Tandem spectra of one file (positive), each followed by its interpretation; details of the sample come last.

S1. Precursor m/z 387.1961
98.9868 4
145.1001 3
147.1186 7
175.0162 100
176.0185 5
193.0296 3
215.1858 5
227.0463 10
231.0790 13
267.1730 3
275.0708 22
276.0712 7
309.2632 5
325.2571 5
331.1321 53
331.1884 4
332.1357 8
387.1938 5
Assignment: Tentative composition C19H32O6P+. Estimated probability 0.66. Observed at 7.9 min.
Candidates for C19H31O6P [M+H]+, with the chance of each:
  CC(C)(C)c1ccc(OP2(=O)OCC(CO)(CO)CO2)c(C(C)(C)C)c1 (in silico) (0.18)
  none of these (0.82)
Peak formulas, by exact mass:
  147.1186: C11H15+
  227.0463: C10H12O4P+
  231.0790: C10H16O4P+
  275.0708: C11H16O6P+
  331.1321: C15H24O6P+
  387.1938: precursor

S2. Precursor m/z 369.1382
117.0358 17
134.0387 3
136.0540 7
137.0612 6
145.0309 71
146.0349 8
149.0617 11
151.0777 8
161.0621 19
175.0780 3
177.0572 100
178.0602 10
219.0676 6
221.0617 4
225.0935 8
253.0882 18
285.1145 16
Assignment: Ranked ion formulas (unconfirmed): C19H21N4O2S+ (100% of fragment height). Observed at 8.0 min.

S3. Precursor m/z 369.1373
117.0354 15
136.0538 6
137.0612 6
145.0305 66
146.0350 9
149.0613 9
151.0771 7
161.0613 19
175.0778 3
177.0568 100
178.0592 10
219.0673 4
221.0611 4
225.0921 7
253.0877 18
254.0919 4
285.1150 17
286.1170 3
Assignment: Ranked ion formulas (unconfirmed): C19H21N4O2S+ (98% of fragment height). Observed at 7.9 min.

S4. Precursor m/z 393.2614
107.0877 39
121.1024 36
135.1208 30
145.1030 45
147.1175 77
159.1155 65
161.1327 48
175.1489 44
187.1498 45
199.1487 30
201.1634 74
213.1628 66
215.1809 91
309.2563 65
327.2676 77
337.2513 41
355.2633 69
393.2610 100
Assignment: Tentative composition C23H37O5+. This scan alone may not settle the call. Estimated probability 0.68. Observed at 7.6 min.
Peak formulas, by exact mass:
  121.1024: C9H13+
  145.1030: C11H13+
  147.1175: C11H15+
  159.1155: C12H15+
  161.1327: C12H17+
  175.1489: C13H19+
  187.1498: C14H19+
  199.1487: C15H19+
  201.1634: C15H21+
  213.1628: C16H21+
  215.1809: C16H23+
  393.2610: precursor

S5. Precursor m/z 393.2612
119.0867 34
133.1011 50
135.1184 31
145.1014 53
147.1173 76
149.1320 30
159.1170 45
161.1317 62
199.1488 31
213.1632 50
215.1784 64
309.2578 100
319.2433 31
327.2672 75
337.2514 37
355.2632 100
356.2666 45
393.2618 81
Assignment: Tentative composition C21H38NaO5+. Estimated probability 0.50. Observed at 7.5 min.
Peak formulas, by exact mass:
  119.0867: C9H11+
  133.1011: C10H13+
  135.1184: C10H15+
  145.1014: C11H13+
  147.1173: C11H15+
  159.1170: C12H15+
  199.1488: C15H19+
  393.2618: precursor

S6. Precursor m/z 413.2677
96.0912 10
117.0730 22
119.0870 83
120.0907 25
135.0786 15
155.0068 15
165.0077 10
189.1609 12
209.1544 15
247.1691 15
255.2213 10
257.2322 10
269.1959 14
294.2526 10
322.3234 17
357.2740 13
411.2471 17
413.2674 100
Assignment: Tentative composition C24H38NaO4+. This scan alone may not settle the call. Observed at 7.8 min.

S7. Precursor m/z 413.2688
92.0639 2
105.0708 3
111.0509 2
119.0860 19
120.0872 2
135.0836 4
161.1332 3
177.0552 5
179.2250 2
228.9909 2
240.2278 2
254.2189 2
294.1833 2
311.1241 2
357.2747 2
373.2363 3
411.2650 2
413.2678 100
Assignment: Tentative composition C24H38NaO4+. This scan alone may not settle the call. Estimated probability 0.82. Observed at 7.9 min.
Peak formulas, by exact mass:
  105.0708: C8H9+
  119.0860: C9H11+
  161.1332: C12H17+
  177.0552: C10H9O3+

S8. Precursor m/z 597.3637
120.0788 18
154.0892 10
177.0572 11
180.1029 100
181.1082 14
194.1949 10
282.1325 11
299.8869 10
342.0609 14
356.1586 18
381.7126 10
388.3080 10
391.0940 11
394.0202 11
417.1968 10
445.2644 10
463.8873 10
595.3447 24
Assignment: [M+H]+ of C33H48N4O6; best candidate, uncertain: Stercobilinogen, CCC1C(=O)NC(Cc2[nH]c(Cc3[nH]c(CC4NC(=O)C(C)C4CC)c(C)c3CCC(=O)O)c(CCC(=O)O)c2C)C1C. Likely class: Tetrapyrroles and derivatives. This scan alone may not settle the call. Estimated probability 0.67. Observed at 7.5 min.
Candidates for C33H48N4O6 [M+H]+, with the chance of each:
  Stercobilinogen, CCC1C(=O)NC(Cc2[nH]c(Cc3[nH]c(CC4NC(=O)C(C)C4CC)c(C)c3CCC(=O)O)c(CCC(=O)O)c2C)C1C (0.67)
  none of these (0.33)
Peak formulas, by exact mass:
  180.1029: C10H14NO2+
  282.1325: C14H20NO5+
  356.1586: C19H22N3O4+
  388.3080: C21H42NO5+

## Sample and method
Organism or sample type: Homo sapiens
Mass spectrometer: maXis
Study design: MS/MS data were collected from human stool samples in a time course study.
Method: maXis instrument, MS/MS
Material: stool
Title: Human Stool Study from Human Stool
Repository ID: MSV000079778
